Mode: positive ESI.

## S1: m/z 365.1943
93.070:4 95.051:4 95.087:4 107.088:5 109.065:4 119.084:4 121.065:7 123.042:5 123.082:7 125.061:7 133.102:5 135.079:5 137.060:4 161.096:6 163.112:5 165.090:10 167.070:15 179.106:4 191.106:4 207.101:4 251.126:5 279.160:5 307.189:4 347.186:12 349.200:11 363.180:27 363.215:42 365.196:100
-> C18H30NaO6+; most likely C18H30O6 as [M+Na]+. No structure assigned. A better scan would help confirm this. Eluted at 4.9 min.
Peak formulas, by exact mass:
93.070 = C7H9+
95.087 = C7H11+
109.065 = C7H9O+
121.065 = C8H9O+
123.042 = C5H8NaO2+
123.082 = C8H11O+
125.061 = C7H9O2+
133.102 = C10H13+
137.060 = C8H9O2+
161.096 = C11H13O+
163.112 = C11H15O+
167.070 = C9H11O3+ (C9H19NaO3 lost)
179.106 = C11H15O2+ (C7H15NaO4 lost)
279.160 = C16H23O4+ (C2H7NaO2 lost)
347.186 = C18H28NaO5+ (H2O lost)
365.196 = precursor

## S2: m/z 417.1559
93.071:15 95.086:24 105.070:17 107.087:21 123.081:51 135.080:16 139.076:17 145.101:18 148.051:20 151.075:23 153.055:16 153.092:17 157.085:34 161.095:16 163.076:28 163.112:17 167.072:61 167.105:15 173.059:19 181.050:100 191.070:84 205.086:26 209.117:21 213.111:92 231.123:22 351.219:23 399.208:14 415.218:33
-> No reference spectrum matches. Formula candidates: C22H25O8+ (91% of fragment height). Small ions: 107.087 C8H11+, 93.071 C7H9+. Eluted at 4.9 min.

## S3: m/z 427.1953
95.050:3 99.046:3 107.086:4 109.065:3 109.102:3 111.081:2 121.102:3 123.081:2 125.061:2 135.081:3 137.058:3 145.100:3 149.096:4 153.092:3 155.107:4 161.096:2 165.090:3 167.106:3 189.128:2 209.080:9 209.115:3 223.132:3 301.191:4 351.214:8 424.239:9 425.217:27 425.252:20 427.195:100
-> Tentative composition C19H32NaO9+. The call may need more than this one scan. Eluted at 5.0 min.
Peak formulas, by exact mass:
95.050 = C6H7O+
99.046 = C5H7O2+
107.086 = C8H11+
109.065 = C7H9O+
109.102 = C8H13+
111.081 = C7H11O+
121.102 = C9H13+
123.081 = C8H11O+
125.061 = C7H9O2+
135.081 = C9H11O+
149.096 = C10H13O+
153.092 = C9H13O2+
155.107 = C9H15O2+
161.096 = C11H13O+
189.128 = C13H17O+
427.195 = precursor

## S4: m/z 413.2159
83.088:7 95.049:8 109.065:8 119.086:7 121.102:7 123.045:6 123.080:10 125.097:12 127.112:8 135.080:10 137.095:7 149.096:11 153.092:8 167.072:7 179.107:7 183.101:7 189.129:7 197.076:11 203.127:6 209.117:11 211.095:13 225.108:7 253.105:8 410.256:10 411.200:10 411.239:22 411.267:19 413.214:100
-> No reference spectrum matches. No confident formula. Small ions: 121.102 C9H13+. Eluted at 5.0 min.

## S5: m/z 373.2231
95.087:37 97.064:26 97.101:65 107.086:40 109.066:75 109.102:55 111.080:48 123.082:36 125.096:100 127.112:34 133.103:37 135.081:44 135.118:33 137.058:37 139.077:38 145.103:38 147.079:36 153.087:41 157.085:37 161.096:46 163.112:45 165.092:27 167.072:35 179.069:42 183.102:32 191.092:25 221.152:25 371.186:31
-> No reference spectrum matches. Formula candidates: C19H33O7+ (95% of fragment height). If right, neutral C19H32O7, [M+H]+. If C19H33O7+: fragments: 221.152 C14H21O2+, 191.092 C8H15O5+, 183.102 C10H15O3+, 179.069 C10H11O3+, 167.072 C9H11O3+, 165.092 C10H13O2+, 163.112 C11H15O+, 161.096 C11H13O+, 157.085 C8H13O3+, 147.079 C10H11O+, 145.103 C11H13+, 139.077 C8H11O2+, 137.058 C8H9O2+, 135.118 C10H15+, 135.081 C9H11O+, 133.103 C10H13+, 127.112 C8H15O+, 123.082 C8H11O+, 111.080 C7H11O+, 109.102 C8H13+, 109.066 C7H9O+, 107.086 C8H11+, 97.101 C7H13+, 97.064 C6H9O+, 95.087 C7H11+. Eluted at 5.0 min.

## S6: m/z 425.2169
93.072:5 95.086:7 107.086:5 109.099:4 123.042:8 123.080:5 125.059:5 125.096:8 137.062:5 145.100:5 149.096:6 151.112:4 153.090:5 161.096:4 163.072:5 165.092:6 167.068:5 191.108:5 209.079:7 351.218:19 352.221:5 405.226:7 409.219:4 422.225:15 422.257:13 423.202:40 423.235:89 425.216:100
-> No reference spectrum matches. No confident formula. Losses from the precursor: C2H2O3 to 351.218. Small ions: 95.086 C7H11+. Eluted at 5.0 min.

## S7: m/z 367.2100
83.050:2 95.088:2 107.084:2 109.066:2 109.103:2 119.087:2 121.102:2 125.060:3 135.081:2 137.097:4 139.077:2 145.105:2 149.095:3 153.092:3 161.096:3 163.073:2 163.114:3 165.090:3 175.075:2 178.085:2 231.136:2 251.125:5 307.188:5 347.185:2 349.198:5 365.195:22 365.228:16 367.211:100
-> Ion formula C18H32NaO6+; adduct and structure open. A better scan would help confirm this. Eluted at 5.0 min.

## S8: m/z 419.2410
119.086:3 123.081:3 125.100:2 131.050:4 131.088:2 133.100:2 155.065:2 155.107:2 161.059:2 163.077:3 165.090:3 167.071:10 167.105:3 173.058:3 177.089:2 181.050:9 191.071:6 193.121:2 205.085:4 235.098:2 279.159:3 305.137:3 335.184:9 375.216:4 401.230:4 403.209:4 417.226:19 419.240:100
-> Tentative composition C22H36NaO6+. A better scan would help confirm this. Eluted at 5.0 min.
Peak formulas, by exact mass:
119.086 = C9H11+
123.081 = C8H11O+
131.050 = C9H7O+
155.107 = C9H15O2+
163.077 = C10H11O2+
167.071 = C9H11O3+
177.089 = C9H14NaO2+
181.050 = C9H9O4+
191.071 = C11H11O3+
235.098 = C13H15O4+ (C9H21NaO2 lost)
305.137 = C15H22NaO5+ (C7H14O lost)
401.230 = C22H34NaO5+ (H2O lost)
403.209 = C21H32NaO6+ (CH4 lost)
419.240 = precursor

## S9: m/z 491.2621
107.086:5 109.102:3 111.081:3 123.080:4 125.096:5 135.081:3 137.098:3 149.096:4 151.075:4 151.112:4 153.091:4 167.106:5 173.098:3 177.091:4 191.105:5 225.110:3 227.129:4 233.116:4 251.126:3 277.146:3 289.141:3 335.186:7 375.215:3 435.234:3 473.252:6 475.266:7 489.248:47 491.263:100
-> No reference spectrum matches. Formula candidates: C27H39O8+ (100% of fragment height); C22H39N2O10+ (100% of fragment height). If C27H39O8+: assigned ions: 473.252 C27H37O7+, 435.234 C24H35O7+, 375.215 C22H31O5+, 335.186 C19H27O5+, 289.141 C17H21O4+, 277.146 C16H21O4+, 251.126 C14H19O4+, 233.116 C14H17O3+, 227.129 C12H19O4+, 225.110 C12H17O4+, 191.105 C12H15O2+, 177.091 C11H13O2+, 173.098 C12H13O+, 167.106 C10H15O2+, 153.091 C9H13O2+, 151.112 C10H15O+, 151.075 C9H11O2+, 149.096 C10H13O+, 135.081 C9H11O+, 123.080 C8H11O+, 111.081 C7H11O+, 109.102 C8H13+, 107.086 C8H11+. Losses from the precursor: H2O to 473.252. Eluted at 5.1 min.

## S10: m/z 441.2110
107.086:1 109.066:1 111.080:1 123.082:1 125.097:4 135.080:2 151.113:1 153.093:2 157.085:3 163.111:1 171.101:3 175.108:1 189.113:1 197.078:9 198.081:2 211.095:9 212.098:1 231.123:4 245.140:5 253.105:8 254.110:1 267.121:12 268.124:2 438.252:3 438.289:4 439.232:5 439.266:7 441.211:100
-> Tentative composition C20H34NaO9+. Eluted at 5.1 min.
Peak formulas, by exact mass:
107.086 = C8H11+
109.066 = C7H9O+
111.080 = C7H11O+
123.082 = C8H11O+
135.080 = C9H11O+
151.113 = C10H15O+
153.093 = C9H13O2+
157.085 = C8H13O3+
171.101 = C9H15O3+
175.108 = C10H16NaO+
189.113 = C9H17O4+
231.123 = C11H19O5+
245.140 = C12H21O5+ (C8H13NaO4 lost)
441.211 = precursor

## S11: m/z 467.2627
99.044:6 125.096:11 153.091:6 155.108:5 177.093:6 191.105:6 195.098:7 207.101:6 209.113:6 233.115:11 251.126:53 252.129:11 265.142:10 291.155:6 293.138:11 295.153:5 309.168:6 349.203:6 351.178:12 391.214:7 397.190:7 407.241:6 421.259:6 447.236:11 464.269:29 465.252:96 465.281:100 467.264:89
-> Tentative composition C23H40NaO8+. A better scan would help confirm this. Eluted at 5.2 min.

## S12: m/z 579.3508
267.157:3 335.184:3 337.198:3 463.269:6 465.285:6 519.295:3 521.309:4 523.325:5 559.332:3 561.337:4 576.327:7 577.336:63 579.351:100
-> Tentative composition C30H52NaO9+. Eluted at 5.2 min.

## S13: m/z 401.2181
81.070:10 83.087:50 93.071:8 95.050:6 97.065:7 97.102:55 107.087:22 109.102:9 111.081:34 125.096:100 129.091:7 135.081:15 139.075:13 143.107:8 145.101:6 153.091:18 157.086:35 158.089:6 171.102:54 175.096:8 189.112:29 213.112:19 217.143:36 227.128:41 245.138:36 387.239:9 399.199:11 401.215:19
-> Tentative composition C20H33O8+. Eluted at 5.2 min.
Peak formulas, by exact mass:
81.070 = C6H9+
83.087 = C6H11+
93.071 = C7H9+
95.050 = C6H7O+
97.065 = C6H9O+
97.102 = C7H13+
107.087 = C8H11+
109.102 = C8H13+
111.081 = C7H11O+
129.091 = C7H13O2+
135.081 = C9H11O+
139.075 = C8H11O2+
143.107 = C8H15O2+
145.101 = C11H13+
153.091 = C9H13O2+
157.086 = C8H13O3+
171.102 = C9H15O3+
175.096 = C8H15O4+
189.112 = C9H17O4+
213.112 = C11H17O4+ (C9H16O4 lost)
217.143 = C11H21O4+ (C9H12O4 lost)
227.128 = C12H19O4+ (C8H14O4 lost)
245.138 = C12H21O5+ (C8H12O3 lost)
401.215 = precursor

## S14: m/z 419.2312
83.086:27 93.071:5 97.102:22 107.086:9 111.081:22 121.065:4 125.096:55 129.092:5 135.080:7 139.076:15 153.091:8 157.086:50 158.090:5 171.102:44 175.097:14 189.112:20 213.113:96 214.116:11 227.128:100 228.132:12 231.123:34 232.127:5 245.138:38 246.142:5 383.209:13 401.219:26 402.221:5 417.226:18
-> Tentative composition C20H35O9+. Eluted at 5.2 min.
Peak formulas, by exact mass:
83.086 = C6H11+
93.071 = C7H9+
97.102 = C7H13+
107.086 = C8H11+
111.081 = C7H11O+
121.065 = C8H9O+
129.092 = C7H13O2+
135.080 = C9H11O+
139.076 = C8H11O2+
153.091 = C9H13O2+
157.086 = C8H13O3+
171.102 = C9H15O3+
175.097 = C8H15O4+
189.112 = C9H17O4+
213.113 = C11H17O4+
227.128 = C12H19O4+ (C8H16O5 lost)
231.123 = C11H19O5+ (C9H16O4 lost)
245.138 = C12H21O5+ (C8H14O4 lost)
383.209 = C20H31O7+ (2 H2O lost)
401.219 = C20H33O8+ (H2O lost)

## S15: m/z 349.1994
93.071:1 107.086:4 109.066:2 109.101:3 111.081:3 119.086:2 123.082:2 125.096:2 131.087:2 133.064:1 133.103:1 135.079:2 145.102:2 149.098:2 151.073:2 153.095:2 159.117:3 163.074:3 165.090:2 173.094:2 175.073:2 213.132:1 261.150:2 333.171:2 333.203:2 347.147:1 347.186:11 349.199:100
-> Tentative composition C18H30NaO5+. A better scan would help confirm this. Eluted at 5.2 min.
Peak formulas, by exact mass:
93.071 = C7H9+
107.086 = C8H11+
109.066 = C7H9O+
109.101 = C8H13+
111.081 = C7H11O+
119.086 = C9H11+
123.082 = C8H11O+
131.087 = C10H11+
133.064 = C9H9O+
133.103 = C10H13+
145.102 = C11H13+
149.098 = C10H13O+
159.117 = C12H15+ (C6H15NaO5 lost)
175.073 = C9H12NaO2+ (C9H18O3 lost)
261.150 = C16H21O3+ (C2H9NaO2 lost)
333.171 = C17H26NaO5+ (CH4 lost)
349.199 = precursor

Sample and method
Species: Homo sapiens
Instrument: maXis
Preparation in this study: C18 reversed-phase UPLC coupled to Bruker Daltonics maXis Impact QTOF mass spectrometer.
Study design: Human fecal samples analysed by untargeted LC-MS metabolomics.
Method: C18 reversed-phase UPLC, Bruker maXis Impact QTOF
Material: feces
Project: ONR - Human- QTOF
